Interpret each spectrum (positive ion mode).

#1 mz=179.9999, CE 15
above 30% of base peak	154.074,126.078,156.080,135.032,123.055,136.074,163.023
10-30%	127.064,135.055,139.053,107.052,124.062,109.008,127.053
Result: No annotation. The spectrum may be mixed. tR 1.0 min.

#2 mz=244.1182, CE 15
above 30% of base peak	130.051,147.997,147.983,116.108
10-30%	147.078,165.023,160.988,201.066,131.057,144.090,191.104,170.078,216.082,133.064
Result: Ion formula probably C11H18NO5+. This ion alone may not settle the call. Much of the strong signal is not assigned to this ion. tR 2.7 min.

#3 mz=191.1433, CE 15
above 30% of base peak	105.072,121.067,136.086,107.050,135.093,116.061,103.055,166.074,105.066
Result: Ion formula probably C13H19O+. The call may need more than this one scan. Much of the strong signal is not assigned to this ion. The spectrum may be mixed. tR 5.4 min.

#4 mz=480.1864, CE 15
above 30% of base peak	304.154 [C17H22NO4+],131.049 [C9H7O+],135.045 [C8H7O2+]
10-30%	103.056 [C8H7+],305.212,307.195,286.143 [C17H20NO3+],145.098,305.152 [C21H21O2+],305.172,354.125,165.021,308.130,159.115
Result: Likely formula C23H29NO10 ([M+H]+, ion C23H30NO10+). A better scan would help confirm this. tR 6.0 min.

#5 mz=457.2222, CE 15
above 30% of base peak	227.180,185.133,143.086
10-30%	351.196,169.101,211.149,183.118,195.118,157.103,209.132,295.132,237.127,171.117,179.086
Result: Ranked ion formulas (unconfirmed): C26H33O7+, score 0.63. If right, neutral C26H32O7, [M+H]+. Assuming C26H33O7+: fragments: 351.196 C23H27O3+, 295.132 C19H19O3+, 237.127 C17H17O+, 227.180 C17H23+, 211.149 C16H19+, 209.132 C16H17+, 195.118 C15H15+, 185.133 C14H17+, 183.118 C14H15+, 179.086 C14H11+, 171.117 C13H15+, 169.101 C13H13+, 143.086 C11H11+. tR 6.6 min.

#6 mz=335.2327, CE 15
above 30% of base peak	149.133 [C11H17+],279.162,144.102 [C7H14NO2+],279.156
10-30%	177.128 [C12H17O+],107.086 [C8H11+],117.071 [C9H9+],140.004,105.071 [C8H9+],280.164,129.079,121.103 [C9H13+]
below 10%	121.067,159.114 [C7H15N2O2+]
Result: Ion formula probably C19H31N2O3+. tR 6.8 min.

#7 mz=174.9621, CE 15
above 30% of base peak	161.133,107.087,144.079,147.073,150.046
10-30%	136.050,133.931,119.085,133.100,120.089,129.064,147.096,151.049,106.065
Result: No confident match or formula. tR 7.0 min.

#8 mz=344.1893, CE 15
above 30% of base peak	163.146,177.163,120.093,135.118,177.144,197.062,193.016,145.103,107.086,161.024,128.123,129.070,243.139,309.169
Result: By mass alone: 135.118 C10H15+, 129.070 C10H9+, 107.086 C8H11+. tR 7.2 min.

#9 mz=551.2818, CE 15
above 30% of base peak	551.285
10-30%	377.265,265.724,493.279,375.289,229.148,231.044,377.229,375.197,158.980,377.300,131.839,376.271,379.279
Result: Unknown. tR 7.6 min.

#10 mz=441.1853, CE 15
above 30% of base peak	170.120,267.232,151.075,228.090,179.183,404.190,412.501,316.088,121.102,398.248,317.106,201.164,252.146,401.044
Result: By mass alone: 121.102 C9H13+. tR 7.6 min.

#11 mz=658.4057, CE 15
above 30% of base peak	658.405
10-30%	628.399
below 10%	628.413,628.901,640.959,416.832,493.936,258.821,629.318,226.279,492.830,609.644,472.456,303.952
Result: Mass differences fit CH2O to 628.399. The spectrum may be mixed. tR 10.3 min.

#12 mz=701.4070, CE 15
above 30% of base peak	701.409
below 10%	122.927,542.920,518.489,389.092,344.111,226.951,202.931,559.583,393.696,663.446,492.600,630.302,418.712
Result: Ion formula probably C42H63KO4P+. This ion alone may not settle the call. tR 11.2 min.

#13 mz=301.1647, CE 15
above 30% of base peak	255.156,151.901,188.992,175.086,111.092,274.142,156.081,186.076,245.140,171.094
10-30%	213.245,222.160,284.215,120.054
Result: By mass alone: 156.081 C11H10N+, 111.092 C6H11N2+. The spectrum may be mixed. tR 13.0 min.

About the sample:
Instrument: Waters SYNAPT G2-S
